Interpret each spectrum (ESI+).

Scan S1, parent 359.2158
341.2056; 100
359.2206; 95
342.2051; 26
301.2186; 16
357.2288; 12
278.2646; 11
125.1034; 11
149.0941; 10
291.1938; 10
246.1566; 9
Likely formula C20H32O4 ([M+Na]+, ion C20H32NaO4+). This scan alone may not settle the call. RT 327 s.
Peaks: 301.2186 C20H29O2+ (loss of H3NaO2); 341.2056 C20H30NaO3+ (loss of H2O); 359.2206 C20H32NaO4+ (precursor)

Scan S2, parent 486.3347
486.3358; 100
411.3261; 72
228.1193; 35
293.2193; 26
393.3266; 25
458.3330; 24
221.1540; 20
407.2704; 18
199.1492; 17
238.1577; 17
No confident formula. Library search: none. RT 327 s.

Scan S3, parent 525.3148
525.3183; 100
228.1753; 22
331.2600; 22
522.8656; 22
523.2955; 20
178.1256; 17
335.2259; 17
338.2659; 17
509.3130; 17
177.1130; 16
The ion is C30H46NaO6+. Another ion of the same compound would help confirm this. Some main peaks are unassigned, so the spectrum may be mixed. RT 330 s.

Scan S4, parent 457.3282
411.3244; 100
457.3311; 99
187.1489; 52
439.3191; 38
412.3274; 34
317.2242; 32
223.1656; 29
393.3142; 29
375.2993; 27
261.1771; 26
The ion is C29H45O4+. This scan alone may not settle the call. RT 330 s.

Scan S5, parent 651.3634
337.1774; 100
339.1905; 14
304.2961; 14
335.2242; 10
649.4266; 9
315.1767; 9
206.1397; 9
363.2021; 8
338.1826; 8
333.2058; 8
The ion is C40H52NaO6+. This scan alone may not settle the call. RT 343 s.
Peaks: 335.2242 C20H31O4+; 339.1905 C20H28NaO3+

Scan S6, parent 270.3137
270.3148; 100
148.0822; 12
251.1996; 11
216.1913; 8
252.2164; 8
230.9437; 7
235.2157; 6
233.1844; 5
Best ion formula, uncertain: C18H40N+. This scan alone may not settle the call. RT 336 s.

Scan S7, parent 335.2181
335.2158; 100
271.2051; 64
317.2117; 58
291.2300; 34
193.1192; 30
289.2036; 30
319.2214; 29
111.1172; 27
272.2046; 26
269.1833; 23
Precursor loses CO2 to 291.2300. Small ions: 111.1172 C8H15+. No confident formula. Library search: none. RT 326 s.

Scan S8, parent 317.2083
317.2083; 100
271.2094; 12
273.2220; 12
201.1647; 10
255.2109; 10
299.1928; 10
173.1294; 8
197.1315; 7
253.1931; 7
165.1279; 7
The ion is C20H29O3+. This scan alone may not settle the call. RT 335 s.

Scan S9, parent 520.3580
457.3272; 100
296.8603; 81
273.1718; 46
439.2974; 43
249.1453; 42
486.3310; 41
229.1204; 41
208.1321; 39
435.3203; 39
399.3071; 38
Best ion formula, uncertain: C30H50NO6+. This scan alone may not settle the call. RT 330 s.

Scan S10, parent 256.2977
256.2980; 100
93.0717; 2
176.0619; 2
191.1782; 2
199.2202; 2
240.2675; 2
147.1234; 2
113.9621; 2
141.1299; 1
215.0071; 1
Best ion formula, uncertain: C17H38N+. This scan alone may not settle the call. RT 340 s.

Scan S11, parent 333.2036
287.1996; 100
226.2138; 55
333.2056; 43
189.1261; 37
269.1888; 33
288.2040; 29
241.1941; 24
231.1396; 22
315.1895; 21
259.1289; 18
Likely formula C20H28O4 ([M+H]+, ion C20H29O4+). This scan alone may not settle the call. RT 321 s.
Peaks: 189.1261 C13H17O+; 231.1396 C15H19O2+; 241.1941 C18H25+ (loss of C2H4O4); 269.1888 C19H25O+ (loss of CH2O2 + H2O); 287.1996 C19H27O2+ (loss of CH2O2); 333.2056 C20H29O4+ (precursor)

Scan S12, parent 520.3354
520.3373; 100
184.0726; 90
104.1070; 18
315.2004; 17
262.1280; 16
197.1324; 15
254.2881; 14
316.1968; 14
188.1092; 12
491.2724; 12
Likely formula C26H50NO7P ([M+H]+, ion C26H51NO7P+). This scan alone may not settle the call. RT 341 s.
Peaks: 104.1070 C5H14NO+; 184.0726 C5H15NO4P+; 197.1324 C15H17+; 520.3373 C26H51NO7P+ (precursor)

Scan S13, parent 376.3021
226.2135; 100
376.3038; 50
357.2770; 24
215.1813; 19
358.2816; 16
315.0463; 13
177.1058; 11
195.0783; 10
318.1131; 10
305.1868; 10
Best ion formula, uncertain: C20H42NO5+. This scan alone may not settle the call. RT 325 s.

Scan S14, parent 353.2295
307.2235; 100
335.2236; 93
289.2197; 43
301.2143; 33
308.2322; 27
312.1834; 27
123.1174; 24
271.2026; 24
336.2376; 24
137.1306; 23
Best ion formula, uncertain: C20H33O5+. Some main peaks are unassigned, so the spectrum may be mixed. RT 327 s.

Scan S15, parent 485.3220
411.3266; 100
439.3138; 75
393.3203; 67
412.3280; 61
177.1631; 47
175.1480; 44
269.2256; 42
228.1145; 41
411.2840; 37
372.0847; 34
The ion is C30H45O5+. This scan alone may not settle the call. Some main peaks are unassigned, so the spectrum may be mixed. RT 330 s.

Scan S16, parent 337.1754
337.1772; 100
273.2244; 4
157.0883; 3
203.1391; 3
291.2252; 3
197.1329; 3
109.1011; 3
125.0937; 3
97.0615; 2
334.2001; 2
Best ion formula, uncertain: C20H26NaO3+. Another ion of the same compound would help confirm this. RT 341 s.

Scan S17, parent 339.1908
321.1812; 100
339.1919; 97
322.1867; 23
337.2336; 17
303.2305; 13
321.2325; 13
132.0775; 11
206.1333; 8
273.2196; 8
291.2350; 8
Likely formula C20H28O3 ([M+Na]+, ion C20H28NaO3+). This scan alone may not settle the call. RT 333 s.
Peaks: 321.1812 C20H26NaO2+ (loss of H2O); 339.1919 C20H28NaO3+ (precursor)
Chance of each structure for C20H28O3 [M+Na]+: CC(C)(O)c1ccc2c(c1)CCC1C(C)(C(=O)O)CCCC21C 0.16; CC(C)c1ccc2c(c1)C(O)CC1C(C)(C(=O)O)CCCC21C 0.08; something else 0.76

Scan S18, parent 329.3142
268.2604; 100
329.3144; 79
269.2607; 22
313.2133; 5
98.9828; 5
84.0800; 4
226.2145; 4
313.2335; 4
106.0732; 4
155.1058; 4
Likely formula C19H40N2O2 ([M+H]+, ion C19H41N2O2+). RT 321 s.
Peaks: 84.0800 C5H10N+; 226.2145 C14H28NO+; 268.2604 C17H34NO+ (loss of C2H7NO); 269.2607 C16H33N2O+ (loss of C3H8O); 329.3144 C19H41N2O2+ (precursor)
Chance of each structure for C19H40N2O2 [M+H]+: N,N-dimethyl-3-(tetradecanoylamino)propan-1-amine oxide, CCCCCCCCCCCCCC(=O)NCCC[N+](C)(C)[O-] 0.46; something else 0.54

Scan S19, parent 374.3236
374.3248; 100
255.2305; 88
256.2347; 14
Likely bis(2-hydroxyethyl)-methyl-(2-tetradecanoyloxyethyl)azanium, CCCCCCCCCCCCCC(=O)OCC[N+](C)(CCO)CCO or a close isomer (C21H44NO4, [M]+). RT 334 s.
Peaks: 255.2305 C16H31O2+; 374.3248 C21H44NO4+ (precursor)
Chance of each structure for C21H44NO4 [M]+: bis(2-hydroxyethyl)-methyl-(2-tetradecanoyloxyethyl)azanium, CCCCCCCCCCCCCC(=O)OCC[N+](C)(CCO)CCO 0.73; something else 0.27

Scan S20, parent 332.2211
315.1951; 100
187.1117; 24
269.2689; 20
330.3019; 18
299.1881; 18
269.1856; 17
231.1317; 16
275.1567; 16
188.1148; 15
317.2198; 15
Best ion formula, uncertain: C20H30NO3+. RT 343 s.

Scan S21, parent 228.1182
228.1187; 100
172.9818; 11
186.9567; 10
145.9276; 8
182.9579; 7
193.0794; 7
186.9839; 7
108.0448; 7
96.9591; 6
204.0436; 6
The ion is C9H19NNaO4+. Another ion of the same compound would help confirm this. RT 322 s.

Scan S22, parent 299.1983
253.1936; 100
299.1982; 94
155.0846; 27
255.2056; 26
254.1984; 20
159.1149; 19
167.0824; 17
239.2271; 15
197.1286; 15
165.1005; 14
Likely formula C20H26O2 ([M+H]+, ion C20H27O2+). RT 335 s.
Peaks: 155.0846 C12H11+; 159.1149 C12H15+; 253.1936 C19H25+ (loss of CH2O2); 299.1982 C20H27O2+ (precursor)

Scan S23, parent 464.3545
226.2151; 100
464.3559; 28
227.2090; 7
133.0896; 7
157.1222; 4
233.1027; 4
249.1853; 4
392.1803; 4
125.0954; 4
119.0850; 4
Likely CCCCCCCCCCCC(=O)NCCOCCOCCOCCOCCOCCO or a close isomer (C24H49NO7, [M+H]+). This scan alone may not settle the call. RT 326 s.
Peaks: 157.1222 C9H17O2+; 226.2151 C14H28NO+; 233.1027 C10H17O6+; 464.3559 C24H50NO7+ (precursor)
Chance of each structure for C24H49NO7 [M+H]+: CCCCCCCCCCCC(=O)NCCOCCOCCOCCOCCOCCO 0.73; something else 0.27

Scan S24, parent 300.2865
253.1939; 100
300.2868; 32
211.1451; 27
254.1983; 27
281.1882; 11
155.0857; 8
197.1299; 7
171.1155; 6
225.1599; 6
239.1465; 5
Best ion formula, uncertain: C18H38NO2+. This scan alone may not settle the call. Some main peaks are unassigned, so the spectrum may be mixed. RT 333 s.

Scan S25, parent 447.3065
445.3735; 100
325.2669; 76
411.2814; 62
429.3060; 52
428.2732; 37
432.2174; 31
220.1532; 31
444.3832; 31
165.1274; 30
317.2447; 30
Best ion formula, uncertain: C27H43O5+. This scan alone may not settle the call. Some main peaks are unassigned, so the spectrum may be mixed. RT 331 s.

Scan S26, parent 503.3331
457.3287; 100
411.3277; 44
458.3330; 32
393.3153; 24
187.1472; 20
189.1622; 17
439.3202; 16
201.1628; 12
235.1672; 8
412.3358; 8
Likely formula C30H46O6 ([M+H]+, ion C30H47O6+). RT 328 s.
Peaks: 187.1472 C14H19+; 189.1622 C14H21+; 201.1628 C15H21+; 235.1672 C15H23O2+; 393.3153 C28H41O+; 411.3277 C28H43O2+ (loss of C2H4O4); 439.3202 C29H43O3+ (loss of CH2O2 + H2O); 457.3287 C29H45O4+ (loss of CH2O2)
Chance of each structure for C30H46O6 [M+H]+: CC1(C)CCC2(C(=O)O)CCC3(C)C(=CCC4C(C)(CC(=O)O)C(C(C)(C)C(=O)O)CCC43C)C2C1 0.14; Medicagenic acid, CC1(C)CCC2(C(=O)O)CCC3(C)C(=CCC4C5(C)CC(O)C(O)C(C)(C(=O)O)C5CCC43C)C2C1 0.08; C=C(C)C1CCC2(C(=O)O)CCC3(C)C(CCC4C(C)(CC(=O)O)C(C(C)(C)C(=O)O)CCC43C)C12 0.04; something else 0.74

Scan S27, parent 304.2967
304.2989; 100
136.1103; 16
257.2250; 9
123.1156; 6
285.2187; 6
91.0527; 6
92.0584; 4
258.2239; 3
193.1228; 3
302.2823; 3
Best ion formula, uncertain: C21H38N+. This scan alone may not settle the call. RT 325 s.

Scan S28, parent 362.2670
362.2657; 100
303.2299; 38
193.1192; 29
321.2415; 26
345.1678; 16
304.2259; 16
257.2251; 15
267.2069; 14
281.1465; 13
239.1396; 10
Best ion formula, uncertain: C22H36NO3+. This scan alone may not settle the call. RT 335 s.

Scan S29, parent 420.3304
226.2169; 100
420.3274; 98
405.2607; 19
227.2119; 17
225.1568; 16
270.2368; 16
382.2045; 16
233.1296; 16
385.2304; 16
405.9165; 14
Best ion formula, uncertain: C22H46NO6+. This scan alone may not settle the call. RT 326 s.

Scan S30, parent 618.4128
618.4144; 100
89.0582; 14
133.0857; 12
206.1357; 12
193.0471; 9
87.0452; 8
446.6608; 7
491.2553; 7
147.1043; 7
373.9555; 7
Best ion formula, uncertain: C30H61NNaO10+. Another ion of the same compound would help confirm this. RT 325 s.

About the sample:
Organism: Homo sapiens
Acquired on: maXis
Study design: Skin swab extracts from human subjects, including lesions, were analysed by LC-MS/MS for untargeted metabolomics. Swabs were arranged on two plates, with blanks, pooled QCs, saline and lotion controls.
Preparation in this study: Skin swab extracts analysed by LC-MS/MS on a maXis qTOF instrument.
Sample metadata: material: skin swab extract
Project: skin swabs
Tags: skin swabs, lesions
